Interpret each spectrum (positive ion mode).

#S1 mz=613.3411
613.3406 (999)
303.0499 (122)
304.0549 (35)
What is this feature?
Ion formula C26H54NaO14+; adduct and structure open. Another ion of the same compound would help confirm this. It comes off at 245 s.

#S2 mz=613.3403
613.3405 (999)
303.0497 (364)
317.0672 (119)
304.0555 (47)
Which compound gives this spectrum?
Ion formula C26H54NaO14+; adduct and structure open. Another ion of the same compound would help confirm this. It comes off at 247 s.

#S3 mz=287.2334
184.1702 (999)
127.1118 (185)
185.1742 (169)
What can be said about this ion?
[M+H]+ of C15H30N2O3, probably carboxymethyl-dimethyl-[3-(octanoylamino)propyl]azanium, CCCCCCCC(=O)NCCC[N+](C)(C)CC(=O)[O-]. It comes off at 272 s.
Structure candidates for C15H30N2O3 [M+H]+, most likely first: carboxymethyl-dimethyl-[3-(octanoylamino)propyl]azanium, CCCCCCCC(=O)NCCC[N+](C)(C)CC(=O)[O-] (82%); none of these (18%)
Peak assignments: 184.1702 = C11H22NO+ (C4H9NO2 lost); 127.1118 = C8H15O+ (C7H16N2O2 lost)

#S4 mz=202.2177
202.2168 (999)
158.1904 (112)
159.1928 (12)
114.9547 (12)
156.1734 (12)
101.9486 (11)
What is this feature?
Tentative composition C12H28NO+. It comes off at 276 s.
Structure candidates for C12H28NO [M]+, most likely first: 2-hydroxyethyl-dimethyl-octylazanium, CCCCCCCC[N+](C)(C)CCO (43%); none of these (57%)
Peak assignments: 202.2168 = C12H28NO+ precursor; 158.1904 = C10H24N+ (C2H4O lost); 156.1734 = C10H22N+ (C2H6O lost)

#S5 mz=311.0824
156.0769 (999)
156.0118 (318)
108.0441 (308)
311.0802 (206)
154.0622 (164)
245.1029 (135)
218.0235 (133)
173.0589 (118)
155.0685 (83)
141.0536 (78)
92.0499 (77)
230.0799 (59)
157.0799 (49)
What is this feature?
[M+H]+ of C12H14N4O4S, probably Sulfadimethoxine, COc1cc(NS(=O)(=O)c2ccc(N)cc2)nc(OC)n1. Likely class: Benzene and substituted derivatives. It comes off at 288 s.
Structure candidates for C12H14N4O4S [M+H]+, most likely first: Sulfadimethoxine, COc1cc(NS(=O)(=O)c2ccc(N)cc2)nc(OC)n1 (78%); sulphamoprine, COc1cc(OC)nc(NS(=O)(=O)c2ccc(N)cc2)n1 (9%); Sulfadoxine, COc1ncnc(NS(=O)(=O)c2ccc(N)cc2)c1OC (5%); none of these (8%)
Peak assignments: 311.0802 = C12H15N4O4S+ precursor; 245.1029 = C12H13N4O2+ (H2O2S lost); 218.0235 = C6H8N3O4S+ (C6H7N lost); 156.0769 = C6H10N3O2+ (C6H5NO2S lost); 156.0118 = C6H6NO2S+ (C6H9N3O2 lost); 141.0536 = C7H9O3+ (C5H6N4OS lost); 108.0441 = C6H6NO+; 92.0499 = C6H6N+

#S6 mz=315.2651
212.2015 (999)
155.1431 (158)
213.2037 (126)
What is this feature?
Tentatively 2-[3-(decanoylamino)propyl-dimethylazaniumyl]acetate, CCCCCCCCCC(=O)NCCC[N+](C)(C)CC(=O)[O-] (C17H34N2O3, [M+H]+). It comes off at 329 s.
Structure candidates for C17H34N2O3 [M+H]+, most likely first: 2-[3-(decanoylamino)propyl-dimethylazaniumyl]acetate, CCCCCCCCCC(=O)NCCC[N+](C)(C)CC(=O)[O-] (54%); none of these (46%)
Peak assignments: 212.2015 = C13H26NO+ (C4H9NO2 lost); 155.1431 = C10H19O+ (C7H16N2O2 lost)

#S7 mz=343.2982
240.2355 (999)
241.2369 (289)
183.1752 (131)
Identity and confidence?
Ion formula C19H39N2O3+; adduct and structure open. Another ion of the same compound would help confirm this. Much of the strong signal is not assigned to this ion. It comes off at 375 s.

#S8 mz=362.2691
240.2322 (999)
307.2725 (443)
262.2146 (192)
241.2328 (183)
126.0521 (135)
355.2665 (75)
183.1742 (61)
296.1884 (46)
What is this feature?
Tentative composition C20H37NNaO3+. Another ion of the same compound would help confirm this. It comes off at 375 s.
Peak assignments: 240.2322 = C15H30NO+ (C5H7NaO2 lost); 183.1742 = C12H23O+ (C8H14NNaO2 lost); 126.0521 = C4H9NNaO2+

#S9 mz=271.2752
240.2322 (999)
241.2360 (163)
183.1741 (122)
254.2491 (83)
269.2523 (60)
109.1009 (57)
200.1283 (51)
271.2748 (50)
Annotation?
Likely formula C16H34N2O ([M+H]+, ion C16H35N2O+). It comes off at 378 s.
Structure candidates for C16H34N2O [M+H]+, most likely first: N-[3-(methylamino)propyl]dodecanamide, CCCCCCCCCCCC(=O)NCCCNC (30%); N-(3-aminopropyl)-N-methyldodecanamide, CCCCCCCCCCCC(=O)N(C)CCCN (7%); none of these (63%)
Peak assignments: 271.2748 = C16H35N2O+ precursor; 254.2491 = C16H32NO+ (NH3 lost); 240.2322 = C15H30NO+ (CH5N lost); 183.1741 = C12H23O+ (C4H12N2 lost); 109.1009 = C8H13+ (C8H22N2O lost)

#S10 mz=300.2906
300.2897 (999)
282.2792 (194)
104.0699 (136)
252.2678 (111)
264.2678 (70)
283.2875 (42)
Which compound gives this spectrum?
Likely formula C18H37NO2 ([M+H]+, ion C18H38NO2+). It comes off at 444 s.
Peak assignments: 300.2897 = C18H38NO2+ precursor; 282.2792 = C18H36NO+ (H2O lost); 264.2678 = C18H34N+ (2 H2O lost); 252.2678 = C17H34N+ (CH4O2 lost); 104.0699 = C4H10NO2+ (C14H28 lost)

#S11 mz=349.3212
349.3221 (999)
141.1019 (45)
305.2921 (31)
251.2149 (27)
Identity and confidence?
Ion formula C20H42N2NaO+; adduct and structure open. Another ion of the same compound would help confirm this. It comes off at 455 s.

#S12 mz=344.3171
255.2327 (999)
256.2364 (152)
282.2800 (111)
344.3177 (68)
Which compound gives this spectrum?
Tentative composition C20H42NO3+. It comes off at 456 s.
Peak assignments: 344.3177 = C20H42NO3+ precursor; 282.2800 = C18H36NO+ (C2H6O2 lost); 255.2327 = C16H31O2+ (C4H11NO lost)

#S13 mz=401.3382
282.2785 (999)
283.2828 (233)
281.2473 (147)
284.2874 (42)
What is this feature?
[M+H]+ of C22H44N2O4; a weak lead is CCCCCCCCCCCCCCCC(=O)NCCN(CCO)CC(=O)O or something close to it. Likely class: Carboxylic acids and derivatives. It comes off at 459 s.
Structure candidates for C22H44N2O4 [M+H]+, most likely first: CCCCCCCCCCCCCCCC(=O)NCCN(CCO)CC(=O)O (63%); none of these (37%)
Peak assignments: 282.2785 = C18H36NO+ (C4H9NO3 lost); 281.2473 = C18H33O2+ (C4H12N2O2 lost)

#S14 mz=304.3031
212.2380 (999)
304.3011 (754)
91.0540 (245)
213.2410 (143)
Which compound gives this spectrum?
Tentative composition C21H38N+. It comes off at 461 s.
Peak assignments: 304.3011 = C21H38N+ precursor; 212.2380 = C14H30N+ (C7H8 lost); 91.0540 = C7H7+

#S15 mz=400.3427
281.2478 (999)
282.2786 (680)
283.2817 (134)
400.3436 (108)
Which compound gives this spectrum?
Ion formula C23H46NO4+; adduct and structure open. A better scan would help confirm this. It comes off at 461 s.
Peak assignments: 400.3436 = C23H46NO4+ precursor; 282.2786 = C18H36NO+ (C5H10O3 lost); 281.2478 = C18H33O2+ (C5H13NO2 lost)

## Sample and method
Study organism: Homo sapiens
Instrument: maXis
Sample metadata: material: child mattress dust; health: asthma
Study: Mattress Dust
Tags: asthma
